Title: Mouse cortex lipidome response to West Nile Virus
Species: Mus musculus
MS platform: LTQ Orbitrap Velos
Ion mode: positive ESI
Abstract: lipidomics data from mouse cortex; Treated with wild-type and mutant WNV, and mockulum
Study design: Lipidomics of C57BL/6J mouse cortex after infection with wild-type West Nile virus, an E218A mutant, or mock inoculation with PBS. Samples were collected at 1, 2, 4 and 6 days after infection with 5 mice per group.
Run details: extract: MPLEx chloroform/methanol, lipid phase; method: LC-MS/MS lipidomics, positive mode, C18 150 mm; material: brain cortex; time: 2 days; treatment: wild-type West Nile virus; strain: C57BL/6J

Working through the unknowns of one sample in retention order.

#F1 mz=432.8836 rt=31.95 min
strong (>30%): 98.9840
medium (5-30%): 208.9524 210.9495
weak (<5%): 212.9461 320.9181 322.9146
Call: Reads as inorganic or metal-containing ion.

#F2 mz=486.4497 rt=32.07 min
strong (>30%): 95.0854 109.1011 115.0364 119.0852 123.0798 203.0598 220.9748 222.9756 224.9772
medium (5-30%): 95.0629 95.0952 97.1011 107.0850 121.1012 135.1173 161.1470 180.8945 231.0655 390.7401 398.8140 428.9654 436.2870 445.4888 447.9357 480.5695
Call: Tentative composition C29H60NO4+.

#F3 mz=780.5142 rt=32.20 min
strong (>30%): 184.0727 [C5H15NO4P+] 215.1423 [C15H19O+] 341.3033 [C21H41O3+] 597.4460 [C31H66O8P+] 780.5185 [precursor]
medium (5-30%): 146.9814 149.0956 [C10H13O+] 151.1110 [C10H15O+] 203.1430 [C14H19O+] 266.2823 281.1887 [C20H25O+] 299.1992 [C20H27O2+] 342.2411 344.0836 355.2253 395.3163 [C24H43O4+] 440.2172 [C22H35NO6P+] 514.2547 [C25H41NO8P+] 562.2529 639.4998 [C41H67O5+] 721.4378 762.5005
weak (<5%): 91.0542 95.0852 [C7H11+] 117.0693 119.0853 123.1164 161.0966 166.9153 185.0951 189.1266 201.1262 [C14H17O+] 364.2600 [C18H39NO4P+] 373.2354 682.5359 720.3945
Call: Tentative composition C43H75NO9P+.

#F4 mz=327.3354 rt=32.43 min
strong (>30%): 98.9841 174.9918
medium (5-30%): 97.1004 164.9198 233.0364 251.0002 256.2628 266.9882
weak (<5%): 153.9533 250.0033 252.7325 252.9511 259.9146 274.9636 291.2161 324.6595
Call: Tentative composition C20H43N2O+. Another ion of the same compound would help confirm this.

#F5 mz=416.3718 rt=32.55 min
strong (>30%): 111.0438 [C6H7O2+] 128.9528 129.0544 [C6H9O3+]
medium (5-30%): 101.0595 [C5H9O2+] 135.0735 166.9908 188.1644 [C10H22NO2+] 201.8728 263.0775 269.2453 303.1445
Call: Tentative composition C24H50NO4+. This scan alone may not settle the call.
Candidates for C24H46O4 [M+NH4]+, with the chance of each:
30% Dilauroyl peroxide, CCCCCCCCCCCC(=O)OOC(=O)CCCCCCCCCCC
70% none of these

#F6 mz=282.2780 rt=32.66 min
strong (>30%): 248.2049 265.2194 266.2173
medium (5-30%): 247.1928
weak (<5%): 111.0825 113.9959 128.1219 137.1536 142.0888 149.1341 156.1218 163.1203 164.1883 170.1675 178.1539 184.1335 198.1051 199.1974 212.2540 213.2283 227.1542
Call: Tentative composition C18H36NO+. This scan alone may not settle the call. Some main peaks are unassigned, so the spectrum may be mixed.

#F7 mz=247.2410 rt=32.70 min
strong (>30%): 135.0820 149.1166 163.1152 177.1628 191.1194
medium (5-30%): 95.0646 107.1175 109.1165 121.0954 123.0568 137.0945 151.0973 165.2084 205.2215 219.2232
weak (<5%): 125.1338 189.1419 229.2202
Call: Ion formula C18H31+; adduct and structure open. This scan alone may not settle the call. Some main peaks are unassigned, so the spectrum may be mixed.

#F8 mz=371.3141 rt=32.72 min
strong (>30%): 101.0596 [C5H9O2+] 111.0439 [C6H7O2+] 112.0472 129.0543 [C6H9O3+]
medium (5-30%): 98.0964 102.0629 116.1068 116.9678 128.9532 130.0578 147.0651 [C6H11O4+] 195.0360 196.0388 283.2624 [C18H35O2+ loss of C4H8O2]
weak (<5%): 99.0815 109.0627 134.1174 148.0679 167.0986 216.0089 278.7434 286.0092 297.2760
Call: [M+H]+ of C22H42O4; best candidate, uncertain: Di(2-ethylhexyl) adipate, CCCCC(CC)COC(=O)CCCCC(=O)OCC(CC)CCCC.
Candidates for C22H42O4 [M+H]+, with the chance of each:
70% Di(2-ethylhexyl) adipate, CCCCC(CC)COC(=O)CCCCC(=O)OCC(CC)CCCC
8% Dioctyl adipate, CCCCCCCCOC(=O)CCCCC(=O)OCCCCCCCC
22% none of these

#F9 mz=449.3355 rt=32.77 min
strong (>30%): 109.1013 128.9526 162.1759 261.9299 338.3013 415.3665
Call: Tentative composition C26H45N2O4+. This scan alone may not settle the call.

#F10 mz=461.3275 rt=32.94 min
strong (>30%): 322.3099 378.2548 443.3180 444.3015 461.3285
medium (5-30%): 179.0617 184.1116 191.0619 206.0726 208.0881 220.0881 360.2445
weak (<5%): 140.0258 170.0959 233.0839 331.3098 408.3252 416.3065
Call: Candidate ion formulas, none certain: C28H46ClN2O+ (score 0.58, explains 100%). Top candidate: [M+H]+ of C28H45ClN2O. If C28H46ClN2O+: fragment formulas: 444.3015 C28H43ClNO+, 443.3180 C28H44ClN2+, 416.3065 C27H43ClN+, 378.2548 C23H37ClNO+, 360.2445 C23H35ClN+, 322.3099 C21H40NO+, 220.0881 C13H15ClN+, 208.0881 C12H15ClN+, 206.0726 C12H13ClN+, 191.0619 C12H12Cl+, 184.1116 C13H14N+, 179.0617 C11H12Cl+, 170.0959 C12H12N+. Losses from the precursor: NH3 to 444.3015, H2O to 443.3180.

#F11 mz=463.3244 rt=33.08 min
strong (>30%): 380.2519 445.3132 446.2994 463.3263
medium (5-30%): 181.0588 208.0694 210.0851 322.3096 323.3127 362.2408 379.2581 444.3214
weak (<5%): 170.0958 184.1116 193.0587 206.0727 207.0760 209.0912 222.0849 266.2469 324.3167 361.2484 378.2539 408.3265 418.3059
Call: Candidate ion formulas, none certain: C23H44N4NaO4+ (score 0.33, explains 90%). Losses from the precursor: NH3 to 446.2994.

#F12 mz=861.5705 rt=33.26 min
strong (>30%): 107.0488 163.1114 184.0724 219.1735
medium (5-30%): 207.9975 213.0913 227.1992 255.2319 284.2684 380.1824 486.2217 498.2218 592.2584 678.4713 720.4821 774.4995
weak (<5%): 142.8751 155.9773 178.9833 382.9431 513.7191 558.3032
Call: Low-mass fragments fit 163.1114 C11H15O+, 107.0488 C7H7O+.

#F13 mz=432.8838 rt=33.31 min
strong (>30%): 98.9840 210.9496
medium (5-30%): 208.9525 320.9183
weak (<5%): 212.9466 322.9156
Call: Reads as inorganic or metal-containing ion.

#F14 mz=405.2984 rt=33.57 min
strong (>30%): 149.0230 [C8H5O3+]
medium (5-30%): 95.0853 [C7H11+] 109.1012 [C8H13+] 114.1275 128.9533 208.0694 322.2108 388.2570
weak (<5%): 97.9980 111.8788 119.8803 123.1164 137.1327 149.1304 159.8298 234.9183 284.1171 293.2451
Call: Tentative composition C25H41O4+.

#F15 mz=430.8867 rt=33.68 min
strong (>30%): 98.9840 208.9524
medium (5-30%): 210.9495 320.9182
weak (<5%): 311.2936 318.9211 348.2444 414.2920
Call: Reads as inorganic or metal-containing ion.

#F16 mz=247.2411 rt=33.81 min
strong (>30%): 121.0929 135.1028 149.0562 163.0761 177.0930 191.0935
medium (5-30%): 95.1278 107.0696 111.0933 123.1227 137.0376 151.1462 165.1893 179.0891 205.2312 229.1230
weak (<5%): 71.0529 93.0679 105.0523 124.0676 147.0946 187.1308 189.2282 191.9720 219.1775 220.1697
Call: Ion formula C18H31+; adduct and structure open. This scan alone may not settle the call. Some main peaks are unassigned, so the spectrum may be mixed.
